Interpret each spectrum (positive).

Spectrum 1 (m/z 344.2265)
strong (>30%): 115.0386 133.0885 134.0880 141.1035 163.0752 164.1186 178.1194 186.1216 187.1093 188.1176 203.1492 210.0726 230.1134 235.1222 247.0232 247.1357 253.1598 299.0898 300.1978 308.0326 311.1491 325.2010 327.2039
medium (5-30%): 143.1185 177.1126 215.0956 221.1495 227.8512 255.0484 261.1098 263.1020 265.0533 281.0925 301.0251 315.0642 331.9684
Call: Small ions: 143.1185 C7H15N2O+, 115.0386 C5H7O3+. Retention time: 2.4 min.

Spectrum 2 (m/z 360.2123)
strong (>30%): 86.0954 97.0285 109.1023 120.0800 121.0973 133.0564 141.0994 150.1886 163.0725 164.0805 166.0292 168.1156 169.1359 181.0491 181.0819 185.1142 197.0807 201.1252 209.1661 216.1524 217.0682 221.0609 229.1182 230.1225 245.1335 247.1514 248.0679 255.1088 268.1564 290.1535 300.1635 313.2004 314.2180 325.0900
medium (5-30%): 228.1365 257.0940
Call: Small ions: 121.0973 C4H13N2O2+, 97.0285 C5H5O2+. Retention time: 2.7 min.

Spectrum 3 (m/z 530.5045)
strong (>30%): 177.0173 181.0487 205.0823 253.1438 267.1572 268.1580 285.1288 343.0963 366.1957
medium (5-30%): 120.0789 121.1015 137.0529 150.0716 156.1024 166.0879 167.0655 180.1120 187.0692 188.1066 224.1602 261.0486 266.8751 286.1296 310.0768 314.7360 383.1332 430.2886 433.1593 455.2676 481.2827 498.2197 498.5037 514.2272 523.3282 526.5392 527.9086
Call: Small ions: 156.1024 C8H14NO2+, 121.1015 C9H13+. Retention time: 3.1 min.

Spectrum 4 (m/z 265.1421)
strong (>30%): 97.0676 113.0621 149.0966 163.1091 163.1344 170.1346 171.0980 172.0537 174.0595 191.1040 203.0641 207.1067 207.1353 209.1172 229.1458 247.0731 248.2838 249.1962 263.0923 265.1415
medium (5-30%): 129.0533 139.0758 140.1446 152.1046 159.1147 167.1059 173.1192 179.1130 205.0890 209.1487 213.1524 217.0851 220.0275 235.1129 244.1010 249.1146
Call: Small ions: 149.0966 C10H13O+, 139.0758 C8H11O2+. Retention time: 3.2 min.

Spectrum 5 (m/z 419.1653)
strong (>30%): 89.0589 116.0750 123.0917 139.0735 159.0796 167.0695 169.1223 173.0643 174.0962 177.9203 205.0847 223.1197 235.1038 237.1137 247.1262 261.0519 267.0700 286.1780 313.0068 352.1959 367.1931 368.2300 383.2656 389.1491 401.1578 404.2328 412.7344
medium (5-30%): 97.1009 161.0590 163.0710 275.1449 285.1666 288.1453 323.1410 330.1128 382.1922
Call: Small ions: 169.1223 C10H17O2+, 123.0917 C7H11N2+, 97.1009 C7H13+. Retention time: 3.3 min.

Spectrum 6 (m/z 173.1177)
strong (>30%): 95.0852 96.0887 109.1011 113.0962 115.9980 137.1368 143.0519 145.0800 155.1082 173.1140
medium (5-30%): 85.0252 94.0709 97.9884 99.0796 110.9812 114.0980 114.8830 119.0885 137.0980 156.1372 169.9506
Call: Ion formula C9H17O3+; adduct and structure open. Retention time: 3.7 min.

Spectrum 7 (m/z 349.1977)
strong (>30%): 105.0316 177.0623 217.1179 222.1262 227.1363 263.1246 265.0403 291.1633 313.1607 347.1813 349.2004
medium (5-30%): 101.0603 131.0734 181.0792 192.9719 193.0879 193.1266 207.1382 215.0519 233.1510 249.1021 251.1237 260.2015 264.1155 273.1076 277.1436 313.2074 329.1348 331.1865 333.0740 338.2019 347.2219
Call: Losses from the precursor: H2O to 331.1865. Small ions: 101.0603 C5H9O2+. Retention time: 3.7 min.

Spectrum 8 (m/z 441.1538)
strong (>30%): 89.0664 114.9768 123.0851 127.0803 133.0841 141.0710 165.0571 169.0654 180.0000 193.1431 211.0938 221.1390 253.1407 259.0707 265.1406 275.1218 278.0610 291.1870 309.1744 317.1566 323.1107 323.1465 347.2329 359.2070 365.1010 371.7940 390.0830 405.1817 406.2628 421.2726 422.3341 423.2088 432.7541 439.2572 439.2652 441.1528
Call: Best ion formula, uncertain: C22H26NaO8+. This ion alone may not settle the call. Some main peaks are unassigned, so the spectrum may be mixed. Retention time: 3.8 min.

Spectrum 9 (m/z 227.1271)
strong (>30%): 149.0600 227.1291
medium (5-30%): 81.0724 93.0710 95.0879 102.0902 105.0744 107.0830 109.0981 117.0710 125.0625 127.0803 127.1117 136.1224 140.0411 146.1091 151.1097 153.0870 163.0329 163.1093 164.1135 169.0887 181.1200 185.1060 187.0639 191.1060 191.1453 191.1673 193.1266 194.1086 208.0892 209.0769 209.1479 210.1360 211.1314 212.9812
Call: Ion formula C12H19O4+; adduct and structure open. This scan alone may not settle the call. Some main peaks are unassigned, so the spectrum may be mixed. Retention time: 3.8 min.

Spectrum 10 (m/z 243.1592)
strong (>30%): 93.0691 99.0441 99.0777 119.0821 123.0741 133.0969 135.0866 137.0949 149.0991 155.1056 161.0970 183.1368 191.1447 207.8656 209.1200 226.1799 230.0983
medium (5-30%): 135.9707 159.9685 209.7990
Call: Losses from the precursor: C2H4O2 to 183.1368. Small ions: 99.0441 C5H7O2+. Retention time: 3.8 min.

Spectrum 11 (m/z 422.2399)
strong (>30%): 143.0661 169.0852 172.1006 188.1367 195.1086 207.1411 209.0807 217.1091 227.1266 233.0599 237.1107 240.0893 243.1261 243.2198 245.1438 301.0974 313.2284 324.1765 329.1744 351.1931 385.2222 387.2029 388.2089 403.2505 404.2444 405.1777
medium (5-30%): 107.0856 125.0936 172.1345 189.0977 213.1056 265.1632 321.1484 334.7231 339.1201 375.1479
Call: Losses from the precursor: H2O + NH3 to 387.2029. Small ions: 107.0856 C8H11+. Retention time: 4.0 min.

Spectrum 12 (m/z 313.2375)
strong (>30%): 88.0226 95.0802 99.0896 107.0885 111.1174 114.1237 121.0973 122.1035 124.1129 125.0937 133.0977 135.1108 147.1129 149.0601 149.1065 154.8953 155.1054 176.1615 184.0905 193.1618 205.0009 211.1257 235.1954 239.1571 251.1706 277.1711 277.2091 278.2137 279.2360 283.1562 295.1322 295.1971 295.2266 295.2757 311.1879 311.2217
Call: Best ion formula, uncertain: C18H33O4+. Some main peaks are unassigned, so the spectrum may be mixed. Retention time: 4.3 min.

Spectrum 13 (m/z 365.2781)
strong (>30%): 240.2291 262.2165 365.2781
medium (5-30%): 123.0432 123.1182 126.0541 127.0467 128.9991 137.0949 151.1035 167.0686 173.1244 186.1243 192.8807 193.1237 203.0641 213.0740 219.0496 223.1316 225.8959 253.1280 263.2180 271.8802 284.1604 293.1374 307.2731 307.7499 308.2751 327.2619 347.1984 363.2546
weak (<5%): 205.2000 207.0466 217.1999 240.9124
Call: [M+Na]+ of C19H38N2O3; a weak lead is Lauramidopropyl betaine, CCCCCCCCCCCC(=O)NCCC[N+](C)(C)CC(=O)[O-] or something close to it. Retention time: 4.8 min.

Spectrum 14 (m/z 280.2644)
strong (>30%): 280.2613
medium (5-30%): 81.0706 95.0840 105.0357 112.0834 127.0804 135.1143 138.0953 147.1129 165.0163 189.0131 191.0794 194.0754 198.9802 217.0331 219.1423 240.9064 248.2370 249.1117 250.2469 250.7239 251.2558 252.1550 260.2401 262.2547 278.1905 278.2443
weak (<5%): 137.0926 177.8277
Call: Losses from the precursor: CH4O to 248.2370. Retention time: 5.0 min.

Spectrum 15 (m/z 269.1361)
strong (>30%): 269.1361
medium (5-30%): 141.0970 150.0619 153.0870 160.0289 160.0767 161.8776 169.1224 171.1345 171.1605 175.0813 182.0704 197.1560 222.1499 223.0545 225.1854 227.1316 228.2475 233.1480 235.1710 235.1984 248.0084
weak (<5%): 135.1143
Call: Small ions: 171.1605 C8H19N4+, 169.1224 C10H17O2+. Retention time: 5.0 min.

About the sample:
Organism or sample type: Homo sapiens
Acquired on: maXis
Study design: Skin swabs from a single volunteer were collected at psoriasis lesions and at nearby healthy skin to compare skin metabolites. The design is a pilot observational comparison of lesional versus healthy skin, with blanks and empty swabs.
This injection: material: skin swab; extract: ethanol-water (1:1); method: C18 reverse phase, ESI positive, maXis; clinical group: psoriasis
Study: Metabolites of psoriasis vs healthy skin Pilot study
